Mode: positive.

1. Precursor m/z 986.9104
W below 5%: 88.1104,603.5447,591.5358 [C38H71O4+],88.1221,885.8367 [C62H109O2+],591.5607 | M 5-25%: 102.1277 | Vs above 60% of base peak: 986.9128 [C63H120NO6+ precursor]
ID: Tentative composition C63H120NO6+. It comes off at 10.7 min.

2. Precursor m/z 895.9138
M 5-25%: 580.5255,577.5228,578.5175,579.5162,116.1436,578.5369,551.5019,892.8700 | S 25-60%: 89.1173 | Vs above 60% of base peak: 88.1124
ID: Low-mass fragments fit 116.1436 C7H18N+, 88.1124 C5H14N+. It comes off at 10.3 min.

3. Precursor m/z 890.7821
M 5-25%: 545.4546 [C35H61O4+],569.4552,575.5045 [C37H67O4+],589.4856,571.4717 | S 25-60%: 617.5135 [C39H69O5+],603.5308 [C39H71O4+],873.7527 [C55H101O7+],577.5164 [C37H69O4+] | Vs above 60% of base peak: 591.4986 [C37H67O5+]
ID: Tentative composition C55H104NO7+. It comes off at 9.6 min.

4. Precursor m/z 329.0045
W below 5%: 80.9742,252.2052 | M 5-25%: 176.9884,250.9996 | S 25-60%: 252.9976,174.9920 | Vs above 60% of base peak: 98.9847,329.0059
ID: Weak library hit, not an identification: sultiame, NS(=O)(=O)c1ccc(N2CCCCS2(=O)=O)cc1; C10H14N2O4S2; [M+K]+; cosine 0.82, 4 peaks. It comes off at 11.5 min.

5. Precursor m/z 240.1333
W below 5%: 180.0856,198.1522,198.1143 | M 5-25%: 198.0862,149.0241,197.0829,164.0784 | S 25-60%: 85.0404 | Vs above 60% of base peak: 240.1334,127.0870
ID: Neutral losses: C3H6 to 198.0862. Low-mass fragments fit 127.0870 C6H11N2O+, 85.0404 C3H5N2O+. Tentative formulas, best first: C11H18N3O3+, score 0.48. It comes off at 11.3 min.

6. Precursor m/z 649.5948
W below 5%: 387.3247 [C26H43O2+],347.2962,441.3707 [C30H49O2+],81.0706 [C6H9+],301.2920,401.3399 [C27H45O2+] | M 5-25%: 369.3497 [C27H45+],361.3076 [C24H41O2+],373.3085 [C25H41O2+] | Vs above 60% of base peak: 649.5909 [C45H77O2+ precursor]
ID: Tentatively the lipid CE 18:2 (C45H76O2, [M+H]+). It comes off at 10.7 min.

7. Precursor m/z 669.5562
W below 5%: 369.3495,244.2066,301.2005,371.3351,189.1826,301.2164 [C20H29O2+] | M 5-25%: 370.3604 [C27H46+•],371.3633,372.3639 | Vs above 60% of base peak: 669.5527 [C45H74NaO2+ precursor]
ID: Tentatively the lipid CE 18:3 (C45H74O2, [M+Na]+). Another ion of the same compound would help confirm this. It comes off at 10.5 min.

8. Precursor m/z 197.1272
M 5-25%: 155.1073 [C9H15O2+],111.9834,137.0952 [C9H13O+],57.0720,141.0912 [C8H13O2+] | S 25-60%: 155.0797 [C7H11N2O2+],155.9725,114.9483 | Vs above 60% of base peak: 197.1282 [C10H17N2O2+ precursor],113.0348 [C4H5N2O2+]
ID: Tentative composition C10H17N2O2+. This spectrum alone may not be enough to confirm it. It comes off at 11.3 min.

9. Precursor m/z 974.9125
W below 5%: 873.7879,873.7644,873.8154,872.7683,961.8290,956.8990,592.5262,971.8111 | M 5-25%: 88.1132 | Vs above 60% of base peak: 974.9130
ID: Tentative composition C62H120NO6+. A better scan would help confirm this. It comes off at 10.9 min.

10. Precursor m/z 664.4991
W below 5%: 124.9721,608.4110,88.1123,288.3066 | M 5-25%: 647.5358,629.5640,189.1610 | S 25-60%: 629.5286 | Vs above 60% of base peak: 369.3497 [C27H45+]
ID: Tentative composition C39H70NO5S+. A better scan would help confirm this. It comes off at 10.7 min.

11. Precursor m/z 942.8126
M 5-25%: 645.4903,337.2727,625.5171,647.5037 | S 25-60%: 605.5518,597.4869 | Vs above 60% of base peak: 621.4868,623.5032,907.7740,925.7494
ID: Tentative composition C59H108NO7+. It comes off at 9.8 min.

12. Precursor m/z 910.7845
W below 5%: 88.1129,615.4985 [C39H67O5+],613.4859,339.2907,892.7793 [C58H102NO5+] | M 5-25%: 601.5188 [C39H69O4+],599.5030 [C39H67O4+],893.7277,575.5023 [C37H67O4+] | Vs above 60% of base peak: 910.7753 [C58H104NO6+ precursor]
ID: Ion C58H104NO6+, likely [M+NH4]+ of C58H100O6; structure open. Likely class: Glycerolipids. It comes off at 9.6 min.

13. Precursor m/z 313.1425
W below 5%: 239.0737,187.0334,121.0298 | M 5-25%: 269.0351,296.1947,105.0297 | S 25-60%: 313.1438 [C19H21O4+ precursor],205.0853 [C12H13O3+] | Vs above 60% of base peak: 149.0225 [C8H5O3+],91.0547 [C7H7+]
ID: Likely Benzyl butyl phthalate, CCCCOC(=O)c1ccccc1C(=O)OCc1ccccc1 or a close isomer (C19H20O4, [M+H]+). It comes off at 11.5 min.
Ranked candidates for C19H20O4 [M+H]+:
- Benzyl butyl phthalate, CCCCOC(=O)c1ccccc1C(=O)OCc1ccccc1 (0.45)
- none of these (0.55)

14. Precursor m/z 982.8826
W below 5%: 550.4909,965.7128,848.7429,796.7153 [C52H94NO4+],627.5140,577.5787,965.7557,88.1133 | M 5-25%: 102.1274 | Vs above 60% of base peak: 982.8770 [C63H116NO6+ precursor]
ID: Tentative composition C63H116NO6+. A better scan would help confirm this. It comes off at 10.3 min.

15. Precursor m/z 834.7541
W below 5%: 521.4554 [C33H61O4+],603.5265,603.5473,561.4507 | M 5-25%: 577.5185 [C37H69O4+],817.6946,88.1123,575.5029 [C37H67O4+],549.4866 [C35H65O4+] | Vs above 60% of base peak: 523.4721 [C33H63O4+]
ID: Tentative composition C52H100NO6+. It comes off at 9.6 min.

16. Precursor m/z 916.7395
M 5-25%: 881.7542,597.4890,571.4708 [C37H63O4+],595.4692 [C39H63O4+],603.5361,277.2142 [C18H29O2+] | S 25-60%: 617.5151,605.5472 [C39H73O4+],615.4982 [C39H67O5+] | Vs above 60% of base peak: 899.7696
ID: Ion formula C59H98NO6+; adduct and structure open. It comes off at 9.7 min.

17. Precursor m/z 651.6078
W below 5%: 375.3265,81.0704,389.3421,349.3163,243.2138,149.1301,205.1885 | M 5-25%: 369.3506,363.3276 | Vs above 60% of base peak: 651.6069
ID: Low-mass fragments fit 81.0704 C6H9+. It comes off at 11.0 min.

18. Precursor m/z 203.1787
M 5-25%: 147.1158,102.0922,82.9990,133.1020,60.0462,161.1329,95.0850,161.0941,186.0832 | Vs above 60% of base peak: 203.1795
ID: Tentative composition C15H23+. It comes off at 10.7 min.

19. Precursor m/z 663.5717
W below 5%: 161.1316,607.3921,495.2588,243.2117,259.2401,179.1395 | M 5-25%: 277.2144 [C18H29O2+] | S 25-60%: 663.5692 [C45H75O3+ precursor],295.2264 [C18H31O3+] | Vs above 60% of base peak: 369.3516 [C27H45+]
ID: Ion C45H75O3+, likely [M+H]+ of C45H74O3; structure open. It comes off at 9.5 min.
Ranked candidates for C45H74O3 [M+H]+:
- CCCCCc1oc(CCCCCCC(=O)OC2CCC3(C)C(=CCC4C3CCC3(C)C(C(C)CCCC(C)C)CCC43)C2)c(C)c1C (0.14)
- none of these (0.86)

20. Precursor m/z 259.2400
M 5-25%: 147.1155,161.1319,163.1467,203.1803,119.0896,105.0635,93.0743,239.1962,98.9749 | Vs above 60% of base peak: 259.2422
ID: Low-mass fragments fit 161.1319 C12H17+. It comes off at 10.7 min.

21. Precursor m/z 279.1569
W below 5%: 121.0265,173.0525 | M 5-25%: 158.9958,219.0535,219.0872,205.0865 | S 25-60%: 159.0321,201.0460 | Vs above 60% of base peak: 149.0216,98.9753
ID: Likely calcium adduct ion: CaC10H27N2O4+. It comes off at 11.3 min.

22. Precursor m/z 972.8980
W below 5%: 907.7735,955.8297,100.1108,871.7705 [C56H103O6+],969.7482,603.5280 [C39H71O4+],592.5436,912.7337 | M 5-25%: 88.1119 | Vs above 60% of base peak: 972.8950 [C62H118NO6+ precursor]
ID: Tentative composition C62H118NO6+. It comes off at 10.7 min.

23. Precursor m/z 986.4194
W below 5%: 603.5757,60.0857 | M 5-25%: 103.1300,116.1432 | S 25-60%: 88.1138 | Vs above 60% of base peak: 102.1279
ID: Low-mass fragments fit 116.1432 C7H18N+, 102.1279 C6H16N+. It comes off at 10.5 min.

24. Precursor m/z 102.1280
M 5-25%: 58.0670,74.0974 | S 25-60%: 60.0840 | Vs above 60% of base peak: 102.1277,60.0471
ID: Tentative composition C6H16N+. Much of the strong signal is not assigned to this ion. It comes off at 11.2 min.

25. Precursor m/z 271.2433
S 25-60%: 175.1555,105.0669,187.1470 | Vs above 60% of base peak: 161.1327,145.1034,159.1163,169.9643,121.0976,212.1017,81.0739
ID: Low-mass fragments fit 161.1327 C12H17+, 159.1163 C12H15+. It comes off at 10.7 min.

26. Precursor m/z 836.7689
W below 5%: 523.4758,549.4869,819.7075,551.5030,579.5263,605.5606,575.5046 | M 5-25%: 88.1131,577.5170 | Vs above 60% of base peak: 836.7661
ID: Ion formula C52H102NO6+; adduct and structure open. A better scan would help confirm this. It comes off at 9.8 min.

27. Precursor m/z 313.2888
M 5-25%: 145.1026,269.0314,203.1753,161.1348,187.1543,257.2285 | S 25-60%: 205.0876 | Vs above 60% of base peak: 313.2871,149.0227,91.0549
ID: Low-mass fragments fit 91.0549 C7H7+. Commonly read as 91.0549 (benzyl or tropylium), though other structures fit. It comes off at 11.0 min.

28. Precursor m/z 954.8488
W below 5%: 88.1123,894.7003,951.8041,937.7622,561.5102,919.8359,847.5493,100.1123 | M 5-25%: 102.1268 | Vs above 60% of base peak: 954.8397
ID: Tentative composition C61H112NO6+. It comes off at 10.1 min.

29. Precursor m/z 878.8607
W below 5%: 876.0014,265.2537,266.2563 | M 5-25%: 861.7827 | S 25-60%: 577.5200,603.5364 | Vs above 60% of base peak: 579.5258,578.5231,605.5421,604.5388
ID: Tentative composition C56H112NO5+. It comes off at 10.6 min.

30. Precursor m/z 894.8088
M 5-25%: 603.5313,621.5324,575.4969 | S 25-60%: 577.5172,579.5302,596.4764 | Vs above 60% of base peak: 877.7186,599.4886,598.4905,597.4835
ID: Tentative composition C55H108NO7+. A better scan would help confirm this. It comes off at 9.7 min.

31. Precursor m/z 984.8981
W below 5%: 88.1157,606.5526,850.7961 [C57H104NO3+],882.7310,60.0868,99.0948 | M 5-25%: 102.1285 | Vs above 60% of base peak: 984.8930 [C63H118NO6+ precursor]
ID: Tentative composition C63H118NO6+. A better scan would help confirm this. It comes off at 10.5 min.

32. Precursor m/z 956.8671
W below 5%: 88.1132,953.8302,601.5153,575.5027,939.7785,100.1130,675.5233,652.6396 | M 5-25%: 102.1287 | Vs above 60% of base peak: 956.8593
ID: Tentative composition C61H114NO6+. A better scan would help confirm this. It comes off at 10.3 min.

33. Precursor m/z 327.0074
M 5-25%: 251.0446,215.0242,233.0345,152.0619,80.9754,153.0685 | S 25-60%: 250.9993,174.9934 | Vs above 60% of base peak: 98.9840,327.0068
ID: Ion C9H19Cl3O4P+, likely [M+H]+ of C9H18Cl3O4P; structure open. It comes off at 11.5 min.

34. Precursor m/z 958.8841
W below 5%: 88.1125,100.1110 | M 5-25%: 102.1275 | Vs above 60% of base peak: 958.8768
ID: Tentative composition C61H116NO6+. A better scan would help confirm this. It comes off at 10.4 min.

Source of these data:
Organism or sample type: Homo sapiens
Material: plasma
Project: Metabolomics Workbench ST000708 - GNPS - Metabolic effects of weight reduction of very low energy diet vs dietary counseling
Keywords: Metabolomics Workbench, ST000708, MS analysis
